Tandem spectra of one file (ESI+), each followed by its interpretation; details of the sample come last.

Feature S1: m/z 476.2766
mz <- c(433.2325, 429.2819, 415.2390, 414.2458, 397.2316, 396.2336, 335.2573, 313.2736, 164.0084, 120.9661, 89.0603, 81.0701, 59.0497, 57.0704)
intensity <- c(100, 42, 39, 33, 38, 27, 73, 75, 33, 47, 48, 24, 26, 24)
ann <- c(NA, NA, NA, NA, NA, NA, "C19H36NaO3+", NA, "C2H8NNaO4P+", NA, "C4H9O2+", "C6H9+", "C3H7O+", "C4H9+")
Interpretation: The ion is C21H44NNaO7P+. This ion alone may not settle the call. Estimated probability 0.91. Observed at 26.5 min.

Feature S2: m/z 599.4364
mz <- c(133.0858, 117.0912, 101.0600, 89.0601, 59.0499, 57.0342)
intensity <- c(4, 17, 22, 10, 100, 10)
ann <- c(NA, "C6H13O2+", "C5H9O2+", "C4H9O2+", "C3H7O+", "C3H5O+")
Interpretation: [M+H]+ of C30H62O11; a weak lead is CC(O)COC(C)COC(C)COC(C)COC(C)COCC(C)OCC(C)OCC(C)OCC(C)OCC(C)O or something close to it. Likely class: Organooxygen compounds. Estimated probability 0.52. Observed at 26.5 min.
Ranked candidates for C30H62O11 [M+H]+: 0.30 PPG (10), CC(O)COC(C)COC(C)COC(C)COC(C)COC(C)COC(C)COC(C)COC(C)COC(C)CO; 0.13 CC(O)COC(C)COC(C)COC(C)COC(C)COCC(C)OCC(C)OCC(C)OCC(C)OCC(C)O; 0.57 other

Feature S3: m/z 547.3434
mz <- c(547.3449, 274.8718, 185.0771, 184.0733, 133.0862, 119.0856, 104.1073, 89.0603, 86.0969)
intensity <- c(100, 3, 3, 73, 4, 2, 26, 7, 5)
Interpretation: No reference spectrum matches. No formula scored well. By mass alone: 104.1073 C5H14NO+, 89.0603 C4H9O2+, 86.0969 C5H12N+. Observed at 26.6 min.

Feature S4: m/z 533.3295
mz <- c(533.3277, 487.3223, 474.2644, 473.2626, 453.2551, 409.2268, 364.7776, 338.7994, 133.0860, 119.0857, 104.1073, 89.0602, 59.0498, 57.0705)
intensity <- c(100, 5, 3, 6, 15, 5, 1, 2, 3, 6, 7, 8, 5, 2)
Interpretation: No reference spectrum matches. No formula scored well. By mass alone: 133.0860 C6H13O3+, 119.0857 C9H11+, 104.1073 C5H14NO+, 89.0602 C4H9O2+, 59.0498 C3H7O+, 57.0705 C4H9+. Observed at 26.6 min.

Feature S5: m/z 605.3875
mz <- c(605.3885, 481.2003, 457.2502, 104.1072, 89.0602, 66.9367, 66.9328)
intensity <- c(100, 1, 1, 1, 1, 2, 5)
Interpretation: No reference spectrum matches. No formula scored well. By mass alone: 104.1072 C5H14NO+, 89.0602 C4H9O2+. Observed at 26.6 min.

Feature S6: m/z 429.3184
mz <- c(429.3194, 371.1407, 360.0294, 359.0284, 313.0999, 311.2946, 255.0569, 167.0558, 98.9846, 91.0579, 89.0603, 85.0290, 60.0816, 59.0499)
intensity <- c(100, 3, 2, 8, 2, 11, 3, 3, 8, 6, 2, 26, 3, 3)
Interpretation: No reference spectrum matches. No formula scored well. By mass alone: 89.0603 C4H9O2+, 85.0290 C4H5O2+. Observed at 26.6 min.

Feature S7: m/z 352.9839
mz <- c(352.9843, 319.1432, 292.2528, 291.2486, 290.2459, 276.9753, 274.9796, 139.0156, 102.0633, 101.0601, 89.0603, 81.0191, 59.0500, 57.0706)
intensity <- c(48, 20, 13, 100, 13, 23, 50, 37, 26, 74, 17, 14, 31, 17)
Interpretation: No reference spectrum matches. No formula scored well. By mass alone: 101.0601 C5H9O2+, 89.0603 C4H9O2+. Observed at 26.6 min.

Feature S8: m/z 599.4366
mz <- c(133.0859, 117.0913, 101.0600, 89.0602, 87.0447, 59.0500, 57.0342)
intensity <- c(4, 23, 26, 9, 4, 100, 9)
ann <- c(NA, "C6H13O2+", "C5H9O2+", "C4H9O2+", NA, "C3H7O+", "C3H5O+")
Interpretation: [M+H]+ of C30H62O11; a weak lead is CC(O)COC(C)COC(C)COC(C)COC(C)COCC(C)OCC(C)OCC(C)OCC(C)OCC(C)O or something close to it. Likely class: Organooxygen compounds. Estimated probability 0.52. Observed at 26.6 min.
Ranked candidates for C30H62O11 [M+H]+: 0.30 PPG (10), CC(O)COC(C)COC(C)COC(C)COC(C)COC(C)COC(C)COC(C)COC(C)COC(C)CO; 0.13 CC(O)COC(C)COC(C)COC(C)COC(C)COCC(C)OCC(C)OCC(C)OCC(C)OCC(C)O; 0.57 other

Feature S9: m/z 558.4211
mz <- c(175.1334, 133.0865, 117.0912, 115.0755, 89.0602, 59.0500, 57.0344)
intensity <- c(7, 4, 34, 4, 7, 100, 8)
ann <- c("C9H19O3+", NA, "C6H13O2+", "C6H11O2+", "C4H9O2+", "C3H7O+", "C3H5O+")
Interpretation: Tentatively PPG (9), CC(O)COC(C)COC(C)COC(C)COC(C)COC(C)COC(C)COC(C)COC(C)CO (C27H56O10, [M+NH4]+). Estimated probability 0.58. Observed at 26.6 min.
Ranked candidates for C27H56O10 [M+NH4]+: 0.58 PPG (9), CC(O)COC(C)COC(C)COC(C)COC(C)COC(C)COC(C)COC(C)COC(C)CO; 0.42 other

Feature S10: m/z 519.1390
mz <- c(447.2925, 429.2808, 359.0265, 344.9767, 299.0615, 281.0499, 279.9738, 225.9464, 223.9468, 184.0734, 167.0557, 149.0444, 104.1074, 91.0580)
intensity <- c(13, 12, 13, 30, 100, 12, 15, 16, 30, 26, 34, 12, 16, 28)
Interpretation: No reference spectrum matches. No formula scored well. By mass alone: 104.1074 C5H14NO+. Observed at 26.6 min.

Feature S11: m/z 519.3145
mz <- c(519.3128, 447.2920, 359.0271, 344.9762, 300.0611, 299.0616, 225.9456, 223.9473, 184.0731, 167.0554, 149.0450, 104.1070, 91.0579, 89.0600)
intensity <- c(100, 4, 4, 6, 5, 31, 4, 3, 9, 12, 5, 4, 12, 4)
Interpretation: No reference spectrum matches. No formula scored well. By mass alone: 149.0450 C5H9O5+, 104.1070 C5H14NO+, 89.0600 C4H9O2+. Observed at 26.6 min.

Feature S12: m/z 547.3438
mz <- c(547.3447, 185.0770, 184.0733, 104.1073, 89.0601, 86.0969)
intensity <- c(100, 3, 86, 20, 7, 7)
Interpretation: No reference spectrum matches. No formula scored well. By mass alone: 104.1073 C5H14NO+, 89.0601 C4H9O2+, 86.0969 C5H12N+. Observed at 26.7 min.

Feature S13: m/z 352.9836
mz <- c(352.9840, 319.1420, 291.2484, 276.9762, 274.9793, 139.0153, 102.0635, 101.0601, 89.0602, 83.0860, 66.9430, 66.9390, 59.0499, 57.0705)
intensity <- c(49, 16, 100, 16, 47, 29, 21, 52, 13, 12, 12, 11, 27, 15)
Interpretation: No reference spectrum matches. No formula scored well. By mass alone: 101.0601 C5H9O2+, 89.0602 C4H9O2+, 83.0860 C6H11+, 57.0705 C4H9+. Observed at 26.7 min.

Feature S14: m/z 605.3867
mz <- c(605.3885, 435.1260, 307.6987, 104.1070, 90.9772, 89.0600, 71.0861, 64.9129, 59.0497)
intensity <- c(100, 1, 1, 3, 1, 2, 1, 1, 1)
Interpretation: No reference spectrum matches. No formula scored well. By mass alone: 104.1070 C5H14NO+, 89.0600 C4H9O2+, 71.0861 C5H11+, 59.0497 C3H7O+. Observed at 26.7 min.

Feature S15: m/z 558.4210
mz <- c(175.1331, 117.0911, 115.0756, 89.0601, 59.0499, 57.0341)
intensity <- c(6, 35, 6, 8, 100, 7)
ann <- c("C9H19O3+", "C6H13O2+", "C6H11O2+", "C4H9O2+", "C3H7O+", "C3H5O+")
Interpretation: Tentatively PPG (9), CC(O)COC(C)COC(C)COC(C)COC(C)COC(C)COC(C)COC(C)COC(C)CO (C27H56O10, [M+NH4]+). Estimated probability 0.58. Observed at 26.7 min.
Ranked candidates for C27H56O10 [M+NH4]+: 0.58 PPG (9), CC(O)COC(C)COC(C)COC(C)COC(C)COC(C)COC(C)COC(C)COC(C)CO; 0.42 other

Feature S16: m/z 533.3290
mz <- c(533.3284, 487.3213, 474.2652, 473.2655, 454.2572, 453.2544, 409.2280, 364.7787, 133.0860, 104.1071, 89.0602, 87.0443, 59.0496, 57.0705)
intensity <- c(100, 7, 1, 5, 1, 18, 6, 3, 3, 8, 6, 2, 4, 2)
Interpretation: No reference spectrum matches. No formula scored well. By mass alone: 133.0860 C6H13O3+, 104.1071 C5H14NO+, 89.0602 C4H9O2+, 87.0443 C4H7O2+, 59.0496 C3H7O+, 57.0705 C4H9+. Observed at 26.7 min.

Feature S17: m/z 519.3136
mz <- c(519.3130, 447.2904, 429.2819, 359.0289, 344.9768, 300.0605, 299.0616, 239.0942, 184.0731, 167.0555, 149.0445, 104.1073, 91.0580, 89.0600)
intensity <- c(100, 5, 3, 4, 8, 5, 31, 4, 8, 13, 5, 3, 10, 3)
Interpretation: Likely siloxane background ion. Estimated probability 0.95. Observed at 26.7 min.

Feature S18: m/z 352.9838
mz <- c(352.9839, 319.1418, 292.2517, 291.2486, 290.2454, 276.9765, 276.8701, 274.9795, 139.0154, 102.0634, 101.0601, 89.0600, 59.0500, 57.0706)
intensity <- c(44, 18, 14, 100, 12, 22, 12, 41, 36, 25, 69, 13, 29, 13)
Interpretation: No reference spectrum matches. No formula scored well. By mass alone: 101.0601 C5H9O2+, 89.0600 C4H9O2+, 57.0706 C4H9+. Observed at 26.8 min.

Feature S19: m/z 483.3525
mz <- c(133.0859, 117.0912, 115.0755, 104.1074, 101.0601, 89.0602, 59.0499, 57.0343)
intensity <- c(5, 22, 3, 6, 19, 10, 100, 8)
ann <- c("C6H13O3+", "C6H13O2+", NA, NA, "C5H9O2+", "C4H9O2+", "C3H7O+", "C3H5O+")
Interpretation: Likely PPG (8), CC(O)COC(C)COC(C)COC(C)COC(C)COC(C)COC(C)COC(C)CO or a close isomer (C24H50O9, [M+H]+). Estimated probability 0.90. Observed at 26.8 min.
Ranked candidates for C24H50O9 [M+H]+: 0.25 PPG (8), CC(O)COC(C)COC(C)COC(C)COC(C)COC(C)COC(C)COC(C)CO; 0.12 CC(O)COC(C)COC(C)COC(C)COCC(C)OCC(C)OCC(C)OCC(C)O; 0.63 other

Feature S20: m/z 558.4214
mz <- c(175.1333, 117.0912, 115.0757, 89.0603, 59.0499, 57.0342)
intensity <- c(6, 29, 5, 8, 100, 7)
ann <- c("C9H19O3+", "C6H13O2+", "C6H11O2+", "C4H9O2+", "C3H7O+", "C3H5O+")
Interpretation: Tentatively PPG (9), CC(O)COC(C)COC(C)COC(C)COC(C)COC(C)COC(C)COC(C)COC(C)CO (C27H56O10, [M+NH4]+). Likely class: Organooxygen compounds. Estimated probability 0.58. Observed at 26.8 min.
Ranked candidates for C27H56O10 [M+NH4]+: 0.58 PPG (9), CC(O)COC(C)COC(C)COC(C)COC(C)COC(C)COC(C)COC(C)COC(C)CO; 0.42 other

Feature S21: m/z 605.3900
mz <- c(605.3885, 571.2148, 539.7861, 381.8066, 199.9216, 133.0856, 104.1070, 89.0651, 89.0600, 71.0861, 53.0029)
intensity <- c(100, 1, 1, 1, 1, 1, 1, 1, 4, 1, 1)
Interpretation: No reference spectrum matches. No formula scored well. By mass alone: 104.1070 C5H14NO+, 89.0600 C4H9O2+, 71.0861 C5H11+. Observed at 26.8 min.

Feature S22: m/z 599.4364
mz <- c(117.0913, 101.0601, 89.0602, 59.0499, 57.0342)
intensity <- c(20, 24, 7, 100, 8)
ann <- c("C6H13O2+", "C5H9O2+", "C4H9O2+", "C3H7O+", "C3H5O+")
Interpretation: [M+H]+ of C30H62O11; a weak lead is CC(O)COC(C)COC(C)COC(C)COC(C)COCC(C)OCC(C)OCC(C)OCC(C)OCC(C)O or something close to it. Estimated probability 0.52. Observed at 26.8 min.
Ranked candidates for C30H62O11 [M+H]+: 0.30 PPG (10), CC(O)COC(C)COC(C)COC(C)COC(C)COC(C)COC(C)COC(C)COC(C)COC(C)CO; 0.13 CC(O)COC(C)COC(C)COC(C)COC(C)COCC(C)OCC(C)OCC(C)OCC(C)OCC(C)O; 0.57 other

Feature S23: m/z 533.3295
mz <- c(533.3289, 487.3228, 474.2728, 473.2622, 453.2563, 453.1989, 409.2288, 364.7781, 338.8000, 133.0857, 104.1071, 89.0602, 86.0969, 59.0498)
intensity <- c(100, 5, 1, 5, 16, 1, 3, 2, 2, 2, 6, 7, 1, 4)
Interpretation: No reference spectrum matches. No formula scored well. By mass alone: 104.1071 C5H14NO+, 89.0602 C4H9O2+, 86.0969 C5H12N+, 59.0498 C3H7O+. Observed at 26.8 min.

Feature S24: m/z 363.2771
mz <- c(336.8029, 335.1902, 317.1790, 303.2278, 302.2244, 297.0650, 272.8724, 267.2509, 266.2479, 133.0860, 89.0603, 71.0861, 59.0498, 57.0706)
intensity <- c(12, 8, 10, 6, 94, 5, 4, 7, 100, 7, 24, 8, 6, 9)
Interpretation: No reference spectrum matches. No formula scored well. By mass alone: 133.0860 C6H13O3+, 89.0603 C4H9O2+, 71.0861 C5H11+, 59.0498 C3H7O+. Observed at 26.8 min.

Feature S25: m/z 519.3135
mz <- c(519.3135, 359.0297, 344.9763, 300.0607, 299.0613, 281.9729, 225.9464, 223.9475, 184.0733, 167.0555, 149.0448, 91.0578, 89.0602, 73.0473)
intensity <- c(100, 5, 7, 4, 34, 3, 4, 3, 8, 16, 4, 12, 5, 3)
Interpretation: Likely siloxane background ion. Estimated probability 0.95. Observed at 26.9 min.

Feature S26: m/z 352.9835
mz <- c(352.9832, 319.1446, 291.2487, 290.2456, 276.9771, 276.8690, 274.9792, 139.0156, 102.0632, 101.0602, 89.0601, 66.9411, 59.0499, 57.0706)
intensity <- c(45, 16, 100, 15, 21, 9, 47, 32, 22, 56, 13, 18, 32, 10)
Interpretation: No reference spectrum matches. No formula scored well. By mass alone: 101.0602 C5H9O2+, 89.0601 C4H9O2+. Observed at 26.9 min.

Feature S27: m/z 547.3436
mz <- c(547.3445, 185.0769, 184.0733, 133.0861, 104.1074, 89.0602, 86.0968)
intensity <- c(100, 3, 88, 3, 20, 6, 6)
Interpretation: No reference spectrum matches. No formula scored well. By mass alone: 104.1074 C5H14NO+, 89.0602 C4H9O2+, 86.0968 C5H12N+. Observed at 26.9 min.

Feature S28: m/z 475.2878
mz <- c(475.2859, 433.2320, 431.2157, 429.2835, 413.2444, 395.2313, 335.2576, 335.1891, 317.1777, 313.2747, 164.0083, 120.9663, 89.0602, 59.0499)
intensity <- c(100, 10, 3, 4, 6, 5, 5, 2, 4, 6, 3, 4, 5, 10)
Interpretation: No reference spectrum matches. No formula scored well. Precursor loses CH2O2 to 429.2835. By mass alone: 89.0602 C4H9O2+. Observed at 26.9 min.

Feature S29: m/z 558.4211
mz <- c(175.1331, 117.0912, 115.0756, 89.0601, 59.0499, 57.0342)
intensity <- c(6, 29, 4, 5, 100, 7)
ann <- c("C9H19O3+", "C6H13O2+", "C6H11O2+", "C4H9O2+", "C3H7O+", "C3H5O+")
Interpretation: Tentatively PPG (9), CC(O)COC(C)COC(C)COC(C)COC(C)COC(C)COC(C)COC(C)COC(C)CO (C27H56O10, [M+NH4]+). Estimated probability 0.58. Observed at 26.9 min.
Ranked candidates for C27H56O10 [M+NH4]+: 0.58 PPG (9), CC(O)COC(C)COC(C)COC(C)COC(C)COC(C)COC(C)COC(C)COC(C)CO; 0.42 other

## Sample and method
Species: Bathymodiolus gladius
MS platform: Q Exactive
Preparation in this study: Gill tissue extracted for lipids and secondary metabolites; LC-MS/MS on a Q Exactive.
Run details: material: gill tissue
Title: Bathymodiolus comp
Keywords: metabolomics
